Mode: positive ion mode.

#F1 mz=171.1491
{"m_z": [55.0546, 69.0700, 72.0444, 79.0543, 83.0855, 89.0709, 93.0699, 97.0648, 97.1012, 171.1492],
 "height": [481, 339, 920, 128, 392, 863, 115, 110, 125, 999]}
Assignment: Tentatively 3-Cyclohexyl-1,1-dimethylurea, CN(C)C(=O)NC1CCCCC1 (C9H18N2O, [M+H]+). Retention time: 2 s.
Structure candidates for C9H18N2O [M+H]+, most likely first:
3-Cyclohexyl-1,1-dimethylurea, CN(C)C(=O)NC1CCCCC1 (0.55)
not listed (0.45)
Peaks:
55.0546 = C4H7+
69.0700 = C5H9+
72.0444 = C3H6NO+
79.0543 = C6H7+
83.0855 = C6H11+
89.0709 = C3H9N2O+
93.0699 = C7H9+
97.0648 = C6H9O+
97.1012 = C7H13+
171.1492 = C9H19N2O+ precursor

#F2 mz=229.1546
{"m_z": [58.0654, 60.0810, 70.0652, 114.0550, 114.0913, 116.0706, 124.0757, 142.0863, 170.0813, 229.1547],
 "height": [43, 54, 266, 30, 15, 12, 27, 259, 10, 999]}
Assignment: Tentatively Tmap, CC(C(=O)N1CCCC1C(=O)[O-])[N+](C)(C)C (C11H21N2O3, [M]+). Likely class: Carboxylic acids and derivatives. Retention time: 27 s.
Structure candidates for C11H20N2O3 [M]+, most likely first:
Tmap, CC(C(=O)N1CCCC1C(=O)[O-])[N+](C)(C)C (0.70)
not listed (0.30)
Peaks:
58.0654 = C3H8N+
60.0810 = C3H10N+
70.0652 = C4H8N+
114.0550 = C5H8NO2+
114.0913 = C6H12NO+
116.0706 = C5H10NO2+
124.0757 = C7H10NO+
142.0863 = C7H12NO2+
229.1547 = C11H21N2O3+ precursor

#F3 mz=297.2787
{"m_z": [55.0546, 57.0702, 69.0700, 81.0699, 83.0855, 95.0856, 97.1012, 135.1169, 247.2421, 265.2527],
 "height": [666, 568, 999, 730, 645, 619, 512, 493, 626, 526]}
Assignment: A weak lead: FA 18:1 methyl ester, C19H36O2, [M+H]+. Retention time: 3 s.
Peaks:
55.0546 = C4H7+
57.0702 = C4H9+
69.0700 = C5H9+
81.0699 = C6H9+
83.0855 = C6H11+
95.0856 = C7H11+
97.1012 = C7H13+
135.1169 = C10H15+
247.2421 = C18H31+
265.2527 = C18H33O+

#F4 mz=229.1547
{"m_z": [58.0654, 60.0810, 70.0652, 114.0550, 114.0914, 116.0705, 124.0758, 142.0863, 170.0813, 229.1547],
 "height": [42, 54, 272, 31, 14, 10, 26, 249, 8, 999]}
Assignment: [M]+ of C11H21N2O3, probably Tmap, CC(C(=O)N1CCCC1C(=O)[O-])[N+](C)(C)C. Likely class: Carboxylic acids and derivatives. Retention time: 17 s.
Structure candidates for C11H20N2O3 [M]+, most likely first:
Tmap, CC(C(=O)N1CCCC1C(=O)[O-])[N+](C)(C)C (0.70)
not listed (0.30)
Peaks:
58.0654 = C3H8N+
60.0810 = C3H10N+ protonated trimethylamine
70.0652 = C4H8N+ pyrrolinium (proline/pyrrolidine immonium)
114.0550 = C5H8NO2+
114.0914 = C6H12NO+
124.0758 = C7H10NO+
142.0863 = C7H12NO2+
229.1547 = C11H21N2O3+ precursor

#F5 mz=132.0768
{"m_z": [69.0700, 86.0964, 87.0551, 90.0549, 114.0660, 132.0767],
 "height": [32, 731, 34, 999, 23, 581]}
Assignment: [M+H]+ of C4H9N3O2, probably Creatine, CN(CC(=O)O)C(=N)N. Likely class: Carboxylic acids and derivatives. Retention time: 26 s.
Structure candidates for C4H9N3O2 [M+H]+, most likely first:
Creatine, CN(CC(=O)O)C(=N)N (0.88)
not listed (0.12)
Peaks:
90.0549 = C3H8NO2+
132.0767 = C4H10N3O2+ precursor

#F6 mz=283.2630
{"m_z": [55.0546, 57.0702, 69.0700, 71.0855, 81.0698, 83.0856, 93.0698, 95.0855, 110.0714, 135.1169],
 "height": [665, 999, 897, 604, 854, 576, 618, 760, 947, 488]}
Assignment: Fragments with one fitting formula: 95.0855 C7H11+, 83.0856 C6H11+, 81.0698 C6H9+, 71.0855 C5H11+, 69.0700 C5H9+, 57.0702 C4H9+, 55.0546 C4H7+. Retention time: 35 s.

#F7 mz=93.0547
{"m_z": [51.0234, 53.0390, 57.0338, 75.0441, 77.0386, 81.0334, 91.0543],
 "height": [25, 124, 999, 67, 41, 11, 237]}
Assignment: Tentatively Glycerol, OCC(O)CO (C3H8O3, [M+H]+). Likely class: Organooxygen compounds. Retention time: 20 s.
Structure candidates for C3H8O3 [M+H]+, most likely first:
Glycerol, OCC(O)CO (0.70)
not listed (0.30)
Peaks:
57.0338 = C3H5O+
75.0441 = C3H7O2+

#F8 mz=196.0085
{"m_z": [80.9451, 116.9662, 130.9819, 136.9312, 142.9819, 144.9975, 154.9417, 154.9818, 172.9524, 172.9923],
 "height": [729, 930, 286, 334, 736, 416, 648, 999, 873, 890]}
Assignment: Reads as inorganic or metal-containing ion. Retention time: 34 s.

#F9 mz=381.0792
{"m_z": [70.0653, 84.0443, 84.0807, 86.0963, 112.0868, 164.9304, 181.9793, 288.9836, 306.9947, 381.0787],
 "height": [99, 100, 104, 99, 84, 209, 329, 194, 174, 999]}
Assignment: Reads as inorganic or metal-containing ion. This scan alone may not settle the call. Retention time: 28 s.

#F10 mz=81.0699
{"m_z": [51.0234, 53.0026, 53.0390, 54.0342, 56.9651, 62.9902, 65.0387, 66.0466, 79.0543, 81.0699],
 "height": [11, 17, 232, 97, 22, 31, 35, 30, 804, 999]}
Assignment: The ion is C6H9+. Retention time: 12 s.

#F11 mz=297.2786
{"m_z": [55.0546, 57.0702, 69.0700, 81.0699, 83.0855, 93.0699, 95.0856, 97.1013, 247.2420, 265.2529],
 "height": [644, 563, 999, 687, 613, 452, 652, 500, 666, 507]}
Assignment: A weak lead: FA 18:1 methyl ester, C19H36O2, [M+H]+. Retention time: 13 s.
Peaks:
55.0546 = C4H7+
57.0702 = C4H9+
69.0700 = C5H9+
81.0699 = C6H9+
83.0855 = C6H11+
93.0699 = C7H9+
95.0856 = C7H11+
97.1013 = C7H13+
247.2420 = C18H31+
265.2529 = C18H33O+

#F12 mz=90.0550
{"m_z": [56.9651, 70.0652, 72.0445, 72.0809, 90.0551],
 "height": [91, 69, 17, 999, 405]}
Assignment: The ion is C3H8NO2+. May be an in-source fragment. Some main peaks are unassigned, so the spectrum may be mixed. Retention time: 24 s.

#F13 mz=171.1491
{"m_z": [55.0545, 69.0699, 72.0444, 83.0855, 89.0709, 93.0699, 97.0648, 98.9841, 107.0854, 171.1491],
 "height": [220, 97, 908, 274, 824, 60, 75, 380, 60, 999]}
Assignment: Tentatively 3-Cyclohexyl-1,1-dimethylurea, CN(C)C(=O)NC1CCCCC1 (C9H18N2O, [M+H]+). Retention time: 30 s.
Structure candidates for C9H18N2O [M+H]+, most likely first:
3-Cyclohexyl-1,1-dimethylurea, CN(C)C(=O)NC1CCCCC1 (0.61)
not listed (0.39)
Peaks:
55.0545 = C4H7+
69.0699 = C5H9+
72.0444 = C3H6NO+
83.0855 = C6H11+
89.0709 = C3H9N2O+
93.0699 = C7H9+
97.0648 = C6H9O+
107.0854 = C8H11+
171.1491 = C9H19N2O+ precursor

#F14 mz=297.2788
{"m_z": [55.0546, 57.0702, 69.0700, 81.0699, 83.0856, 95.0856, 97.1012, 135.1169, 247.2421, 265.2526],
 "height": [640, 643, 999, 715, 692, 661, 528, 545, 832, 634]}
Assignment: A weak lead: FA 18:1 methyl ester, C19H36O2, [M+H]+. Retention time: 33 s.
Peaks:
55.0546 = C4H7+
57.0702 = C4H9+
69.0700 = C5H9+
81.0699 = C6H9+
83.0856 = C6H11+
95.0856 = C7H11+
97.1012 = C7H13+
135.1169 = C10H15+
247.2421 = C18H31+
265.2526 = C18H33O+

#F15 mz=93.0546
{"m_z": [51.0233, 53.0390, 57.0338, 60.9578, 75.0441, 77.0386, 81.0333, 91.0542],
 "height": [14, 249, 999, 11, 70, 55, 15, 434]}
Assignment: [M+H]+ of C3H8O3, probably Glycerol, OCC(O)CO. Likely class: Organooxygen compounds. Retention time: 31 s.
Structure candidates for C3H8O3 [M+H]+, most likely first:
Glycerol, OCC(O)CO (0.70)
not listed (0.30)
Peaks:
57.0338 = C3H5O+
75.0441 = C3H7O2+

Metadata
Species: Mus musculus
Mass spectrometer: Q Exactive
Preparation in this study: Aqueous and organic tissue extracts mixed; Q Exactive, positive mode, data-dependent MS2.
Extract: aqueous and organic extracts mixed
Method: Q Exactive, positive mode, ddMS2
Material: oesophagus tissue
Dataset: Mice GIMap Oesophagus Positive
